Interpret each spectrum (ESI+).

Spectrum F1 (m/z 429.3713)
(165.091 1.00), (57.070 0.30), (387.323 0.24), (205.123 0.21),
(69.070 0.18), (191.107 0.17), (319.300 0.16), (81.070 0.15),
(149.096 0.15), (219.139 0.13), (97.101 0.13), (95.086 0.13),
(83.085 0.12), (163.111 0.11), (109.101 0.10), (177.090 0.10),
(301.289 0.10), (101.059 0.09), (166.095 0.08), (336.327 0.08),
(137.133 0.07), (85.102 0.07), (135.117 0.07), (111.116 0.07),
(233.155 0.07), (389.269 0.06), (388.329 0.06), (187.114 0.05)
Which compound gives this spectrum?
Ion formula probably C29H49O2+. Confidence 0.62. It comes off at 11.2 min.
Peak formulas, by exact mass: 57.070 C4H9+; 69.070 C5H9+; 81.070 C6H9+; 83.085 C6H11+; 85.102 C6H13+; 95.086 C7H11+; 97.101 C7H13+; 109.101 C8H13+; 135.117 C10H15+; 137.133 C10H17+; 149.096 C10H13O+; 163.111 C11H15O+; 165.091 C10H13O2+; 191.107 C12H15O2+; 205.123 C13H17O2+; 219.139 C14H19O2+; 233.155 C15H21O2+ (C14H28 lost); 301.289 C22H37+ (C7H12O2 lost); 319.300 C22H39O+ (C7H10O lost)

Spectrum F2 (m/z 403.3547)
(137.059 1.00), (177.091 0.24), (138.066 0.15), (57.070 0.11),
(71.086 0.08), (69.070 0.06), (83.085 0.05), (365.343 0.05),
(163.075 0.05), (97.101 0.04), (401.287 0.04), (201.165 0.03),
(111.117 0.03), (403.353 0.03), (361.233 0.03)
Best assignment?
Formula candidates: C27H47O2+ (76% of fragment height). Under C27H47O2+: assigned ions: 365.343 C24H45O2+, 177.091 C11H13O2+, 163.075 C10H11O2+, 137.059 C8H9O2+, 97.101 C7H13+, 83.085 C6H11+, 71.086 C5H11+, 69.070 C5H9+, 57.070 C4H9+. It comes off at 11.2 min.

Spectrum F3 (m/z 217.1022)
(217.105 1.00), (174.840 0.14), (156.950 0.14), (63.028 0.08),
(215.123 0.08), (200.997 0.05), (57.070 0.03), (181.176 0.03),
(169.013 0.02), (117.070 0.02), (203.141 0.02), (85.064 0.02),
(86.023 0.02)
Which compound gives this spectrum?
By mass alone: 57.070 C4H9+. It comes off at 11.7 min.

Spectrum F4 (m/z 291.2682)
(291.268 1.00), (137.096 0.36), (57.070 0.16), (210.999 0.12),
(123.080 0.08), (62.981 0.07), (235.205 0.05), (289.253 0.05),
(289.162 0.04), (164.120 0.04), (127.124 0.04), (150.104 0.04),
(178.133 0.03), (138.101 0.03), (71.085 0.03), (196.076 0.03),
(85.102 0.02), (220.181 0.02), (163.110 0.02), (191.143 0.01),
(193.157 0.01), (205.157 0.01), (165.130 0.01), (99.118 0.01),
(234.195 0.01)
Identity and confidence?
By mass alone: 85.102 C6H13+, 71.085 C5H11+, 57.070 C4H9+. It comes off at 11.9 min.

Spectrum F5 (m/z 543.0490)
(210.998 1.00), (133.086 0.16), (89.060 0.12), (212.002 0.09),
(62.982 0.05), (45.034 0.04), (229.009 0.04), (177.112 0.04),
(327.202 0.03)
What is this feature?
By mass alone: 133.086 C6H13O3+, 89.060 C4H9O2+. It comes off at 13.2 min.

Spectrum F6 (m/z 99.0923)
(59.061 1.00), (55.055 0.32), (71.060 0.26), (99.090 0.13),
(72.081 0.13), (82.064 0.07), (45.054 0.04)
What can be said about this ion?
C5H11N2+; most likely C5H10N2 as [M+H]+. No structure assigned. Confidence 0.87. It comes off at 13.6 min.
Peak formulas, by exact mass: 55.055 C4H7+ (CH4N2 lost); 59.061 C2H7N2+ (C3H4 lost); 71.060 C3H7N2+ (C2H4 lost); 72.081 C4H10N+ (HCN lost); 82.064 C5H8N+ (NH3 lost)

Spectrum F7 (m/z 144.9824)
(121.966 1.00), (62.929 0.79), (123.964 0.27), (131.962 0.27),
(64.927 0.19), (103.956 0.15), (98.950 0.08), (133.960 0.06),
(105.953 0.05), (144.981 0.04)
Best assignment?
Likely inorganic or metal-containing ion. Confidence 0.80. It comes off at 13.8 min.

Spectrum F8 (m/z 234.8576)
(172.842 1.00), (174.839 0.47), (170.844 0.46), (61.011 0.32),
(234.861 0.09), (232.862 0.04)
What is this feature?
Likely inorganic or metal-containing ion. Confidence 0.80. It comes off at 14.1 min.

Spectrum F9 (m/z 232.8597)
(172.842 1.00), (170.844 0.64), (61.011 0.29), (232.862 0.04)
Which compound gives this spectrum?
Likely inorganic or metal-containing ion. Confidence 0.80. It comes off at 14.3 min.

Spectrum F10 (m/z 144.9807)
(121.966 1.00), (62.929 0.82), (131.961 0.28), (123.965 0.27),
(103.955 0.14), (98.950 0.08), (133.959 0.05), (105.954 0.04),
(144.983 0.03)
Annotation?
Likely inorganic or metal-containing ion. Confidence 0.80. It comes off at 15.1 min.

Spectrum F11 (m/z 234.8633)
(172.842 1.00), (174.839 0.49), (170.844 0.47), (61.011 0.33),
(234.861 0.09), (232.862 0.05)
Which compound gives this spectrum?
Likely inorganic or metal-containing ion. Confidence 0.80. It comes off at 15.2 min.

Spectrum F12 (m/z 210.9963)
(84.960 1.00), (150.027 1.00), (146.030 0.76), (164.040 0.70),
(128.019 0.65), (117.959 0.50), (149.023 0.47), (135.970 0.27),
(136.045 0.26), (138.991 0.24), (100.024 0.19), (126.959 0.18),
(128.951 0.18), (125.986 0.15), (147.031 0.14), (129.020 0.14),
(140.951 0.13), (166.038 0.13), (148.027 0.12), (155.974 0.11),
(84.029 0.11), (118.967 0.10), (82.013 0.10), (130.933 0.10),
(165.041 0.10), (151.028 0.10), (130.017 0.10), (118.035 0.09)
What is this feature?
Unknown. It comes off at 15.7 min.

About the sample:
Species: Taonia atomaria
Instrument: LCMS-qTOF
Preparation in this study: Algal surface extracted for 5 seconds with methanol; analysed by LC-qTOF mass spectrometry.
This injection: extract: methanol, 5 s surface rinse; material: algal surface extract
Dataset: Taonia atomaria COHESION project surface extract
Keywords: Seaweed, Surface, Brown algae, Surface metabolites
